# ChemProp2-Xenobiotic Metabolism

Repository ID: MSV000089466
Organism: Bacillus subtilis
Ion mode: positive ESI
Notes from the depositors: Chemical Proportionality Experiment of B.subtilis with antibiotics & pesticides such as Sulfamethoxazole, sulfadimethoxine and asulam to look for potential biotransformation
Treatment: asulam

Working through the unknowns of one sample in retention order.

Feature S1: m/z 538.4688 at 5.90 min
51.072 | 5%
57.071 | 13% <C4H9+>
74.097 | 100%
128.112 | 6%
215.892 | 5%
218.152 | 29%
303.342 | 6%
359.327 | 5%
423.445 | 6%
427.669 | 6%
Tentative composition C29H64NO7+. This scan alone may not settle the call. Estimated probability 0.79.

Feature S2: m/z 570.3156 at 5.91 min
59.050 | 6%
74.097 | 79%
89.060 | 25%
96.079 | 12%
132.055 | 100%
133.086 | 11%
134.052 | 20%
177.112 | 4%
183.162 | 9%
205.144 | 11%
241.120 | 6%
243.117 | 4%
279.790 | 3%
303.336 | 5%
Fragments with one fitting formula: 89.060 C4H9O2+, 59.050 C3H7O+. Commonly read as 89.060 (polyethylene glycol unit), though other structures fit.

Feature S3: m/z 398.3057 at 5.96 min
130.065 | 9% <C9H8N+>
158.060 | 100% <C10H8NO+>
159.068 | 32% <C10H9NO+•>
218.101 | 3%
218.128 | 2%
398.305 | 15% <C26H40NO2+ precursor>
Tentative composition C26H40NO2+. Estimated probability 0.60.
Structure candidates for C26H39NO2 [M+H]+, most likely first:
CCCCCCCCCCCCCCCC(=O)OCc1ccc2cccnc2c1 (in silico) (0.05)
quinolin-4-ylmethyl hexadecanoate, CCCCCCCCCCCCCCCC(=O)OCc1ccnc2ccccc12 (0.05)
not listed (0.90)

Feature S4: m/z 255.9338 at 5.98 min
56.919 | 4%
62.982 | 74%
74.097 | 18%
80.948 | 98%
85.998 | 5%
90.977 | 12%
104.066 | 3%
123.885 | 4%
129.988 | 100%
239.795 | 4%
Reads as inorganic or metal-containing ion. Estimated probability 0.80.

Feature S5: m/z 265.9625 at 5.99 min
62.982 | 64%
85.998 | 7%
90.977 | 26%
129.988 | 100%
Reads as inorganic or metal-containing ion. Estimated probability 0.80.

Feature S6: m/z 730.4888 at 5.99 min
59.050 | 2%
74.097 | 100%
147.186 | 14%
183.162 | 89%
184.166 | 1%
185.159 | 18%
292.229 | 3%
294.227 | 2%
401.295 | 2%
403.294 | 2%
Formula candidates: C42H68NO9+, score 0.45. Fragments with one fitting formula: 74.097 C4H12N+.

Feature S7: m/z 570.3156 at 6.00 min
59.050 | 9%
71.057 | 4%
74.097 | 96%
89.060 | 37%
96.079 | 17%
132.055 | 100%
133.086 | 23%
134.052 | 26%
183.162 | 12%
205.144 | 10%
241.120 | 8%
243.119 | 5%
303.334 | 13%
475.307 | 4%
Fragments with one fitting formula: 133.086 C6H13O3+, 89.060 C4H9O2+. Commonly read as 133.086 (polyethylene glycol unit), 89.060 (polyethylene glycol unit), though other structures fit.

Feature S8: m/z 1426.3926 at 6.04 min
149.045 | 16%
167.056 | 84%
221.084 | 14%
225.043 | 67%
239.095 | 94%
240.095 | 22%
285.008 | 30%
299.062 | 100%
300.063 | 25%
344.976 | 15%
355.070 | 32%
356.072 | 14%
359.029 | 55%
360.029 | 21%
Reads as siloxane background ion. Estimated probability 0.95.
